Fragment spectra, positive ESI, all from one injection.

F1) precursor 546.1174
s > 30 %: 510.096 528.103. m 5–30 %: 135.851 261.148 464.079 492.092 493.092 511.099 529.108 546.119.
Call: Neutral losses: H2O to 528.103, 2 H2O to 510.096. Formula candidates: C27H20N3O10+, score 0.21. It comes off at 11.6 min.

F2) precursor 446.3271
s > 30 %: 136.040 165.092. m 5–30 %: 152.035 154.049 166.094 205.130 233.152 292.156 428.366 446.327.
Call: Formula candidates: C27H44NO4+, score 0.47. It comes off at 13.1 min.

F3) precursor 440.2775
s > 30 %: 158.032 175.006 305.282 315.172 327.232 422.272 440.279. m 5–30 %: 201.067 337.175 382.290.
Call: Tentative composition C25H39NNaO4+. Another ion of the same compound would help confirm this. It comes off at 12.3 min.

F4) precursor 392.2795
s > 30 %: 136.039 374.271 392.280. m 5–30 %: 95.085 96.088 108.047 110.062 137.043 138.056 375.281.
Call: Tentative composition C23H38NO4+. It comes off at 12.1 min.
Assigned peaks: 95.085: C7H11+; 110.062: C6H8NO+; 136.039: C7H6NO2+; 138.056: C7H8NO2+; 374.271: C23H36NO3+ (H2O lost); 392.280: precursor

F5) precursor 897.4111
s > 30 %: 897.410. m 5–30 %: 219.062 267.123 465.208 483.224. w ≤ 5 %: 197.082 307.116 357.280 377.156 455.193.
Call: C42H66NaO19+; most likely C42H66O19 as [M+Na]+. No structure assigned. Class: Organooxygen compounds. A better scan would help confirm this. It comes off at 12.7 min.
Assigned peaks: 197.082: C10H13O4+; 219.062: C10H12NaO4+; 897.410: precursor
Structure candidates for C42H66O19 [M+Na]+, most likely first: CC(=O)OC1C(OC(=O)C(C)C)C(COC(=O)C(C)C)OC1(COC(=O)C(C)C)OC1OC(COC(=O)C(C)C)C(OC(=O)C(C)C)C(OC(=O)C(C)C)C1OC(=O)C(C)C, p=0.08; CC(=O)OCC1OC(OC2OC(COC(=O)C(C)C)C(OC(=O)C(C)C)C(OC(=O)C(C)C)C2OC(=O)C(C)C)C(OC(=O)C(C)C)C(OC(=O)C(C)C)C1OC(=O)C(C)C, p=0.07; CC(=O)OC1C(COC(=O)C(C)C)OC(OC2OC(COC(=O)C(C)C)C(OC(=O)C(C)C)C(OC(=O)C(C)C)C2OC(=O)C(C)C)C(OC(=O)C(C)C)C1OC(=O)C(C)C, p=0.06; other, p=0.79

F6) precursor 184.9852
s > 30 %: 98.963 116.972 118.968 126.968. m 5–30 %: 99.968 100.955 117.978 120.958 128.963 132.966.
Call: Reads as inorganic or metal-containing ion. It comes off at 15.3 min.

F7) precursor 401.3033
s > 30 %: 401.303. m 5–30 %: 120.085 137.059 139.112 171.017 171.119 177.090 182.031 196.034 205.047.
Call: Tentative composition C24H42NaO3+. Another ion of the same compound would help confirm this. It comes off at 12.5 min.

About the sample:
Listed for the study as a whole: Homo sapiens, Rattus norvegicus
MS platform: maXis
Preparation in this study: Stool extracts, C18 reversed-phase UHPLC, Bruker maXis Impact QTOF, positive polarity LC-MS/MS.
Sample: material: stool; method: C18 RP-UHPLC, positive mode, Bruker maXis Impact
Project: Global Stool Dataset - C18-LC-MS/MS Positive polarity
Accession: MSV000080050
